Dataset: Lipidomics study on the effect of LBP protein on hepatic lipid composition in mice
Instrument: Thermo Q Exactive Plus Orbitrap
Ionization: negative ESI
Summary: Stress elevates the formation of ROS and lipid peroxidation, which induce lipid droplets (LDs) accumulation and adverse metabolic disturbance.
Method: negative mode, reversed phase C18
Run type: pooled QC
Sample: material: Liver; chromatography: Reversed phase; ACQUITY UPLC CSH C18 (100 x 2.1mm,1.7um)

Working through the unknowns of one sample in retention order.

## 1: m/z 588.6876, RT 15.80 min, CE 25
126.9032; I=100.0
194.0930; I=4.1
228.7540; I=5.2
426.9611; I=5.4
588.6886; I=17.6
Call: Likely inorganic or metal-containing ion. (p = 0.65)

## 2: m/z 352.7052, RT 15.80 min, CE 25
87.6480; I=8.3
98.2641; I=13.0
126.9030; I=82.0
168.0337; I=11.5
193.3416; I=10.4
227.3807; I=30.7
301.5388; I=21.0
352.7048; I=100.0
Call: Likely inorganic or metal-containing ion. A better scan would help confirm this. (p = 0.78)

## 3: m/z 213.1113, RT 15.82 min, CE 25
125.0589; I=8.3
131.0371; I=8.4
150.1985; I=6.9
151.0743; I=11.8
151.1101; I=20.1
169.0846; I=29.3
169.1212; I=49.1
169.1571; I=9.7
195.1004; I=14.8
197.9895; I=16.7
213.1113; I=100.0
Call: Mass differences fit H2O to 195.1004, CO2 to 169.1212.

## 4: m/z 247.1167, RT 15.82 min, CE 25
110.9267; I=6.5
111.0797; I=32.8 [C7H11O-]
119.8677; I=5.4
168.0305; I=5.2
173.0799; I=100.0 [C8H13O4- (C3H6O2 lost)]
183.0487; I=5.4
206.1753; I=4.8
223.8501; I=5.9
229.1251; I=6.7
247.1164; I=34.8 [C11H19O6- (precursor)]
Call: Ion formula probably C11H19O6-. Another ion of the same compound would help confirm this. (p = 0.81)

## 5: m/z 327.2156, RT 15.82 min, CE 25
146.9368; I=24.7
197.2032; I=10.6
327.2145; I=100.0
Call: Ion formula probably C18H31O5-. Another ion of the same compound would help confirm this.

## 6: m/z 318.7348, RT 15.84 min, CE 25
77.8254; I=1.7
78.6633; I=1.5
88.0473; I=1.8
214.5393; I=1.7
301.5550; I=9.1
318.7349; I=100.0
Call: Likely inorganic or metal-containing ion. A better scan would help confirm this. (p = 0.78)

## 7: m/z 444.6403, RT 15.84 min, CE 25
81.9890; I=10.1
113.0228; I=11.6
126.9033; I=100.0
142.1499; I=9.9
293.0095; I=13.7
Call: Likely inorganic or metal-containing ion. A better scan would help confirm this. (p = 0.78)

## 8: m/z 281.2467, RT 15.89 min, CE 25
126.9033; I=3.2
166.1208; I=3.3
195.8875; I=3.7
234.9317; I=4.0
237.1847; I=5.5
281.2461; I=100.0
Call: The ion is C18H33O2-. Possibly formed in the source.

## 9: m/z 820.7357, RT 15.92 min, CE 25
255.2311; I=100.0 [C16H31O2-]
Call: Ion formula probably C51H98NO6-. Likely class: Fatty Acyls. (p = 0.90)

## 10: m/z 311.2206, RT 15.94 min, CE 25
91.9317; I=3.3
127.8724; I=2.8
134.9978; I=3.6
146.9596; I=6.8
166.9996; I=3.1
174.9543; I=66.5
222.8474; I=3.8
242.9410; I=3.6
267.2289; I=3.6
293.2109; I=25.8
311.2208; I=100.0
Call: Ion formula probably C18H31O4-.

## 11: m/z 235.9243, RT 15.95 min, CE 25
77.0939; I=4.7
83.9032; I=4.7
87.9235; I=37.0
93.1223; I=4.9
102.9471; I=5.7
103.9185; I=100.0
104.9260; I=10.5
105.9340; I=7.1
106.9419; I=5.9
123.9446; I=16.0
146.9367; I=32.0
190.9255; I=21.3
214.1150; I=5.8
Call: Likely inorganic or metal-containing ion. (p = 0.80)

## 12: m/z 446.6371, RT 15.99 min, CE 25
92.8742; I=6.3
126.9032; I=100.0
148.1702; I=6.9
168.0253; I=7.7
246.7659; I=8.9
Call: Likely inorganic or metal-containing ion. (p = 0.65)

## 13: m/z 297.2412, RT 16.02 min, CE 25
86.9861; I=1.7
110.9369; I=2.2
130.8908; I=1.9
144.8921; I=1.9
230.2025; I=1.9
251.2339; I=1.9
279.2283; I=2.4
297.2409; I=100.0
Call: Ion formula probably C18H33O3-. A better scan would help confirm this.

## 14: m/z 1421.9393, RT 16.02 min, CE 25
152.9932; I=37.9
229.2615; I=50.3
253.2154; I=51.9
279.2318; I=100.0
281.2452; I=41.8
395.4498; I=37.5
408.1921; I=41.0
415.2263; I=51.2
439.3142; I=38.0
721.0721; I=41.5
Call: Ion formula probably C79H139O17P2-.

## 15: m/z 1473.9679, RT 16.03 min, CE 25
78.9573; I=10.3
152.9937; I=24.1 [C3H6O5P-]
163.8739; I=4.0
168.0298; I=4.0
231.2624; I=4.3
279.2309; I=100.0 [C18H31O2-]
280.2344; I=10.5
281.2469; I=47.9 [C18H33O2-]
415.2230; I=39.4 [C21H36O6P-]
417.2350; I=7.6
854.4394; I=4.1
855.4495; I=32.2
1473.9709; I=21.3 [C83H143O17P2- (precursor)]
Call: Ion formula probably C83H143O17P2-. (p = 0.64)

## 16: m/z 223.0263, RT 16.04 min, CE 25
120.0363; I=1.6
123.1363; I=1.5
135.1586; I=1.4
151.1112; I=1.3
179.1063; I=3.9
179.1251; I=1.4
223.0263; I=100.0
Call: Likely inorganic or metal-containing ion. A better scan would help confirm this. (p = 0.78)

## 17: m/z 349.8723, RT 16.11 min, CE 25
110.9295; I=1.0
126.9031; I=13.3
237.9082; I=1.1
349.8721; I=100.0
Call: Likely inorganic or metal-containing ion. A better scan would help confirm this. (p = 0.78)

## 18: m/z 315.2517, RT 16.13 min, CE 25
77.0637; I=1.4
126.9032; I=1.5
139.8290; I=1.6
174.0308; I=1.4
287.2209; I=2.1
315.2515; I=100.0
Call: Ion formula probably C18H35O4-. A better scan would help confirm this.

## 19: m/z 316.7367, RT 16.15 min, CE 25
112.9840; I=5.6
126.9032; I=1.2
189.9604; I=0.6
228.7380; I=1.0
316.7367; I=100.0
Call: Likely inorganic or metal-containing ion. (p = 0.65)

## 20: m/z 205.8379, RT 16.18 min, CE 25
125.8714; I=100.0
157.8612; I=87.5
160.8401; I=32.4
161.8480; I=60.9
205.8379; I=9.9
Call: Likely inorganic or metal-containing ion. (p = 0.80)

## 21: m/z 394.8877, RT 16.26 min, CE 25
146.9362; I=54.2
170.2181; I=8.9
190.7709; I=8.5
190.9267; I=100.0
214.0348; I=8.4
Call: Likely inorganic or metal-containing ion. (p = 0.65)

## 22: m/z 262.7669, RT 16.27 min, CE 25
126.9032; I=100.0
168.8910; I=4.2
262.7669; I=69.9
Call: Likely inorganic or metal-containing ion. (p = 0.80)

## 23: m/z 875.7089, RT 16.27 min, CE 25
229.3435; I=4.1
281.2467; I=100.0 [C18H33O2-]
301.5459; I=4.2
307.2635; I=5.4
Call: Ion C57H95O6-, likely [M-H]- of C57H96O6; structure open. Likely class: Glycerolipids. (p = 0.77)

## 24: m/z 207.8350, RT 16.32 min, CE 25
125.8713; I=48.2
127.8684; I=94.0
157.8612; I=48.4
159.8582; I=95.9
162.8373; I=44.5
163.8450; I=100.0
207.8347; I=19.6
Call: Likely inorganic or metal-containing ion. (p = 0.80)

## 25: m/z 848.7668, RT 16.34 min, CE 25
78.9669; I=8.1
162.1876; I=7.3
255.2311; I=99.0 [C16H31O2-]
283.2628; I=100.0 [C18H35O2-]
441.0112; I=9.6
760.6697; I=8.8
Call: Ion formula probably C53H102NO6-. (p = 0.87)

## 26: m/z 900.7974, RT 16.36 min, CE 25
110.9376; I=27.0
253.2155; I=61.3 [C16H29O2-]
255.2314; I=100.0 [C16H31O2-]
281.2461; I=25.3 [C18H33O2-]
305.9558; I=21.8
323.8604; I=17.9
365.3033; I=25.9 [C23H41O3-]
412.7897; I=19.2
Call: Ion formula probably C57H106NO6-. (p = 0.50)

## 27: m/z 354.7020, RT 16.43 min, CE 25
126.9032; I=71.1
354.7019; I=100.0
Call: Likely inorganic or metal-containing ion. A better scan would help confirm this. (p = 0.78)

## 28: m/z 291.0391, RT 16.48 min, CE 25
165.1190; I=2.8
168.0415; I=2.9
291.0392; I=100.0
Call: Likely inorganic or metal-containing ion. A better scan would help confirm this. (p = 0.78)

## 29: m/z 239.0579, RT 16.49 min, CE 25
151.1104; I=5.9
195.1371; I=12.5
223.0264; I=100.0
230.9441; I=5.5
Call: Formula candidates: C11H12ClN2O2- (49% of fragment height); C8H15O6S- (49% of fragment height). The spectrum may be mixed.
